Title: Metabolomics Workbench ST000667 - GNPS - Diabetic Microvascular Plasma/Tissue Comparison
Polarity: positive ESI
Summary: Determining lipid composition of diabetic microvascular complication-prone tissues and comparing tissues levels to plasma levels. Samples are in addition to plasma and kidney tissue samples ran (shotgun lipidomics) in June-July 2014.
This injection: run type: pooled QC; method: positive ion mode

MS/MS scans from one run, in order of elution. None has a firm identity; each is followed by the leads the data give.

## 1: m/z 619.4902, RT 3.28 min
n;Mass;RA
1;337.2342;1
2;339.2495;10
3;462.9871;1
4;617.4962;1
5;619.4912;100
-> Tentative composition C36H68NaO6+.
Assigned peaks: 337.2342: C18H34NaO4+; 339.2495: C18H36NaO4+; 619.4912: C36H68NaO6+ (precursor)

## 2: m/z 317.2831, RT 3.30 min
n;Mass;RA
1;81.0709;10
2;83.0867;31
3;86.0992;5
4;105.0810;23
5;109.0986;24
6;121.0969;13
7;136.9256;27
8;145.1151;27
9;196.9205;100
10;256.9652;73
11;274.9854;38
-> Tentative composition C22H37O+. Another ion of the same compound would help confirm this.

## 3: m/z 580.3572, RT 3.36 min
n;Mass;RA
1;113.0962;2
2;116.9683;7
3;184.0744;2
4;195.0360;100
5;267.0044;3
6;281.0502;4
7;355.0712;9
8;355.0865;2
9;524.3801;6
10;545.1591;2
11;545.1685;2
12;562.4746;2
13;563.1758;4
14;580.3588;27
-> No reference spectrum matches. Ranked ion formulas (unconfirmed): C28H55NO9P+ 0.08.

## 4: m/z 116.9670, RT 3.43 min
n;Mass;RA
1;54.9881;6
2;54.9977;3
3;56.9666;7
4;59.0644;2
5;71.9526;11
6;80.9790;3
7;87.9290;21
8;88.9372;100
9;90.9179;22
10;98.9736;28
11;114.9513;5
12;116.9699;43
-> Reads as inorganic or metal-containing ion.

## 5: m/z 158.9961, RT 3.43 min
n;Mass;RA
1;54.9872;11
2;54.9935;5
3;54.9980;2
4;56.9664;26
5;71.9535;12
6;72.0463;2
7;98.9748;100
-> Reads as inorganic or metal-containing ion.

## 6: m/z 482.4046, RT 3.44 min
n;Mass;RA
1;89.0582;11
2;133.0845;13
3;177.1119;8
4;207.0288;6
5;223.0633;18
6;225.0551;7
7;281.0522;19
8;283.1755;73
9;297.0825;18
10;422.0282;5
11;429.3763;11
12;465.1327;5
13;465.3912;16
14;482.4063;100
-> Ion C25H56NO7+, likely [M+NH4]+ of C25H52O7; structure open.

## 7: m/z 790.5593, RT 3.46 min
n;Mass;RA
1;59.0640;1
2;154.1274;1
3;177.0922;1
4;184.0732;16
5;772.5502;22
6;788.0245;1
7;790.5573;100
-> Tentative composition C42H81NO10P+.
Assigned peaks: 177.0922: C11H13O2+; 184.0732: C5H15NO4P+; 772.5502: C42H79NO9P+ (loss of H2O); 790.5573: C42H81NO10P+ (precursor)

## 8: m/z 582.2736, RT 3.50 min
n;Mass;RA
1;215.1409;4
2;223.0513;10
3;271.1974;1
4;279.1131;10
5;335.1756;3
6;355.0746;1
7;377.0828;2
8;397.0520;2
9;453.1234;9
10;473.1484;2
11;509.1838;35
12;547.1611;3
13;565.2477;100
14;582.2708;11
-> Tentative composition C29H46NO7P2+.
Assigned peaks: 223.0513: C11H12O3P+; 453.1234: C21H27O7P2+; 509.1838: C25H35O7P2+ (loss of C4H11N); 565.2477: C29H43O7P2+ (loss of NH3); 582.2708: C29H46NO7P2+ (precursor)

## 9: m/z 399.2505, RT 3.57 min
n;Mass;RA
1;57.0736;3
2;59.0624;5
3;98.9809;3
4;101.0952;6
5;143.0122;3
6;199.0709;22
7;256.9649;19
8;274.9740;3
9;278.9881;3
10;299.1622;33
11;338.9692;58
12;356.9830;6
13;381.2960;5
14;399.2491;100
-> Ion formula C18H40O7P+; adduct and structure open.

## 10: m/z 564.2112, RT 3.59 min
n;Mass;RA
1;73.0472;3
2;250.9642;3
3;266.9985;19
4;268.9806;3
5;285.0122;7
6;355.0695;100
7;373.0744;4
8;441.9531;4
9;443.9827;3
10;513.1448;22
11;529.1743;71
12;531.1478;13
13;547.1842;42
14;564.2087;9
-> Reads as siloxane background ion.

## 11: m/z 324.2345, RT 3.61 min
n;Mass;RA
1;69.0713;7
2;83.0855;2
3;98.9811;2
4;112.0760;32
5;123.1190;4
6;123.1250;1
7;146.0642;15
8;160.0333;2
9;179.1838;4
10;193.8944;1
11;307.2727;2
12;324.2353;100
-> Tentative composition C19H34NOS+.
Assigned peaks: 83.0855: C6H11+; 112.0760: C6H10NO+; 146.0642: C6H12NOS+; 324.2353: C19H34NOS+ (precursor)

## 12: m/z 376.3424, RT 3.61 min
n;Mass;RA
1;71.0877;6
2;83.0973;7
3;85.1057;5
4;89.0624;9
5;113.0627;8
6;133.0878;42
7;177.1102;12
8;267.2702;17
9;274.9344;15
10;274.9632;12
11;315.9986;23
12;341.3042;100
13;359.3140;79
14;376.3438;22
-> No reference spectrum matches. Ranked ion formulas (unconfirmed): C21H46NO4+ 0.82. Top candidate: [M+NH4]+ of C21H42O4. Assuming C21H46NO4+: main product ions: 359.3140 C21H43O4+, 341.3042 C21H41O3+, 267.2702 C18H35O+. Mass differences fit H2O + NH3 to 341.3042.

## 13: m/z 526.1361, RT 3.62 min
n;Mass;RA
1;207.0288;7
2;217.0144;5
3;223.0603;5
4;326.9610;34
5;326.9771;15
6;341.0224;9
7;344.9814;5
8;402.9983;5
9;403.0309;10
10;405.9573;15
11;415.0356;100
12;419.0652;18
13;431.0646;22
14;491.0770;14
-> Reads as siloxane background ion.

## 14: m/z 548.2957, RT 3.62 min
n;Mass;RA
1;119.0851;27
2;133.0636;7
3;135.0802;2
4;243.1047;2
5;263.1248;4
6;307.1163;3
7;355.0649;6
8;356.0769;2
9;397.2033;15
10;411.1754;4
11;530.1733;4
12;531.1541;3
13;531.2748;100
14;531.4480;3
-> Ion C33H42NO6+, likely [M+NH4]+ of C33H38O6; structure open.
Assigned peaks: 119.0851: C9H11+; 397.2033: C24H29O5+; 531.2748: C33H39O6+ (loss of NH3)

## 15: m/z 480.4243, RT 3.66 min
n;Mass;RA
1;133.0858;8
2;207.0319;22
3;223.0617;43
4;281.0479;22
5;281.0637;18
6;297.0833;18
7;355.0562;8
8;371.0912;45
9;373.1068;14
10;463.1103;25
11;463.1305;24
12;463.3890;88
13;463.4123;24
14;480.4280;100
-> Ion formula C26H58NO6+; adduct and structure open. This scan alone may not settle the call.
